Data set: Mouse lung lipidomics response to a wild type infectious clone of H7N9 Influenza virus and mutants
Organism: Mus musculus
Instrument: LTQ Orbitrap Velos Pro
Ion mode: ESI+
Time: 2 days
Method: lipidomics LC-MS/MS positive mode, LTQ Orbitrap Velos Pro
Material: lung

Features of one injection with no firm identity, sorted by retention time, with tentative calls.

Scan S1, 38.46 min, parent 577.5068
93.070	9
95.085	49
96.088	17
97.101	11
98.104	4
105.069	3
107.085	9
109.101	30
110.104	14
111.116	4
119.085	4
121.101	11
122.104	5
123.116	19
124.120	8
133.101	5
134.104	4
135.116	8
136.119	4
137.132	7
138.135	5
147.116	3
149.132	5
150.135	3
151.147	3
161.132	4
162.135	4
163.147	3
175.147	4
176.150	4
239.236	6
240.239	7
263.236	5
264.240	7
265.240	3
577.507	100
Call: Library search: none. Formula candidates: C37H70O2P+ (68% of fragment height); C39H65N2O+ (68% of fragment height). Fragments with one fitting formula: 163.147 C12H19+, 161.132 C12H17+, 151.147 C11H19+, 149.132 C11H17+, 147.116 C11H15+, 137.132 C10H17+, 135.116 C10H15+, 133.101 C10H13+, 123.116 C9H15+, 121.101 C9H13+, 119.085 C9H11+, 111.116 C8H15+, 109.101 C8H13+, 107.085 C8H11+, 105.069 C8H9+, 97.101 C7H13+, 95.085 C7H11+, 93.070 C7H9+.

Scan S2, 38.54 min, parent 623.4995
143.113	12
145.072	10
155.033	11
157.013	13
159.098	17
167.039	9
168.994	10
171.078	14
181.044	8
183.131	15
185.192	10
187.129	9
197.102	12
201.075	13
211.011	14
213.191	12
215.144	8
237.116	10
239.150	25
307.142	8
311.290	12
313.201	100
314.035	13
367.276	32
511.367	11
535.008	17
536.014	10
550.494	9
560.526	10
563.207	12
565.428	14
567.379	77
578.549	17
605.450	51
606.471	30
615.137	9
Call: Ion formula C41H67O4+; adduct and structure open. A better scan would help confirm this. Much of the strong signal is not assigned to this ion.

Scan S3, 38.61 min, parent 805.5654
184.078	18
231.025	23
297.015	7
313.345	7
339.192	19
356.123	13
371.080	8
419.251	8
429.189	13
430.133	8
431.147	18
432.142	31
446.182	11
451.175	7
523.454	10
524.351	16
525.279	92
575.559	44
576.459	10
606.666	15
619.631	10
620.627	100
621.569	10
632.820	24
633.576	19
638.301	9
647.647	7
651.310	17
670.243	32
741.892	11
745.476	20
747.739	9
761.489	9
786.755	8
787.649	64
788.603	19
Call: Tentative composition C42H82N2O10P+.

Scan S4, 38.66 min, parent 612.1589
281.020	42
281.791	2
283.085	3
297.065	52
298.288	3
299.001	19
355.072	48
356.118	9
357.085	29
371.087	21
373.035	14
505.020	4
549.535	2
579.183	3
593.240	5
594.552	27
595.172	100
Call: Reads as siloxane background ion. A better scan would help confirm this. (p = 0.93)

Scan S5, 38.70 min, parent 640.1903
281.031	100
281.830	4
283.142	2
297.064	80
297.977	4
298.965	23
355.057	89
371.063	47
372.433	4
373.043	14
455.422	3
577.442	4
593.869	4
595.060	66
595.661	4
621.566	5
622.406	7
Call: Reads as siloxane background ion. A better scan would help confirm this. (p = 0.93)

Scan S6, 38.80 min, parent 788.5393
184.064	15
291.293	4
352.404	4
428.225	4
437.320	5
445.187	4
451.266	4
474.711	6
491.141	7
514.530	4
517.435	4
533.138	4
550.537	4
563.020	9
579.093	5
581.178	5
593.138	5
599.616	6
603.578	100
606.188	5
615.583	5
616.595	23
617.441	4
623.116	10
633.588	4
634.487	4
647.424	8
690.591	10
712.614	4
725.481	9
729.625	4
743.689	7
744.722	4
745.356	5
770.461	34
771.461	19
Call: Tentative composition C42H79NO10P+.

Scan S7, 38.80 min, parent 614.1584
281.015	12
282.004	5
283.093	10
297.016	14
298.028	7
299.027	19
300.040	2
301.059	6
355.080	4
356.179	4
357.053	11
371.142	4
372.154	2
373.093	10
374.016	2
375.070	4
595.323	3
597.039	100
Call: Reads as siloxane background ion. A better scan would help confirm this. (p = 0.93)

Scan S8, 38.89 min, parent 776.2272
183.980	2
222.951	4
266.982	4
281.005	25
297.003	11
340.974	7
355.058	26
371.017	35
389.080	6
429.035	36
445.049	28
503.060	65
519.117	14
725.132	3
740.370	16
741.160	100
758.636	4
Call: Reads as siloxane background ion. A better scan would help confirm this. (p = 0.91)

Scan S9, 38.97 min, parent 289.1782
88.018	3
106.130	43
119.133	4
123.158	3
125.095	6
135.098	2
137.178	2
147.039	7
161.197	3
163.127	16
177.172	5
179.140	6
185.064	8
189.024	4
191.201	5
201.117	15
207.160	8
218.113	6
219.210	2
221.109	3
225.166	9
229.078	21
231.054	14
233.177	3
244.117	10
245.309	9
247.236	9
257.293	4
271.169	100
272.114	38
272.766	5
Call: Ion formula C18H25O3+; adduct and structure open. Much of the strong signal is not assigned to this ion.

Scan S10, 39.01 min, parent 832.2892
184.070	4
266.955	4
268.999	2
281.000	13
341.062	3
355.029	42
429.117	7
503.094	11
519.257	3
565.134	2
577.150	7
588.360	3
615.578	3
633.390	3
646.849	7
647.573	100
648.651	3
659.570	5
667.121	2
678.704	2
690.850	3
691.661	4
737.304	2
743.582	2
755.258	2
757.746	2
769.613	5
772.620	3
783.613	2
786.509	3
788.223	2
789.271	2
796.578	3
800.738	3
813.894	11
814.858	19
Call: Reads as siloxane background ion. A better scan would help confirm this. (p = 0.93)

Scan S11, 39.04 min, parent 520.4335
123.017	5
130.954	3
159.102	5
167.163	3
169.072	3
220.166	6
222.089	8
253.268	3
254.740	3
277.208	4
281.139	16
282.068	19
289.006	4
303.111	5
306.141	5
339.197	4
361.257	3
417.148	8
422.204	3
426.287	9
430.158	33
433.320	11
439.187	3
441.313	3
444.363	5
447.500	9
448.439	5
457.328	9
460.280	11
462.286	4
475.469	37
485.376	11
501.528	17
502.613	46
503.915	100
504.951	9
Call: Tentative composition C32H58NO4+. A better scan would help confirm this. Much of the strong signal is not assigned to this ion.

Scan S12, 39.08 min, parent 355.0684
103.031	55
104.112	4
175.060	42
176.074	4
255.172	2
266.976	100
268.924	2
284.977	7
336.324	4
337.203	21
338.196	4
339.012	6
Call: Reads as siloxane background ion. A better scan would help confirm this. (p = 0.93)

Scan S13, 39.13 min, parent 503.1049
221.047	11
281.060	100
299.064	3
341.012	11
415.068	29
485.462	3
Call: Reads as siloxane background ion. A better scan would help confirm this. (p = 0.93)

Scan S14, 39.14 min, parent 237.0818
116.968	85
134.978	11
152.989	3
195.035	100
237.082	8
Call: Likely calcium adduct ion: CaC8H21O3S+. (p = 0.93)

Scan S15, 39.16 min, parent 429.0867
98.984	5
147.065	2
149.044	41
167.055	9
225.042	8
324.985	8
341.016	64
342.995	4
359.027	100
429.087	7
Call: Reads as siloxane background ion. (p = 0.95)

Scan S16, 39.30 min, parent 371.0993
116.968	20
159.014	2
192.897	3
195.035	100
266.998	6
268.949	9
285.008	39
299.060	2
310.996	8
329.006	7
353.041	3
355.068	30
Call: Reads as siloxane background ion. (p = 0.95)
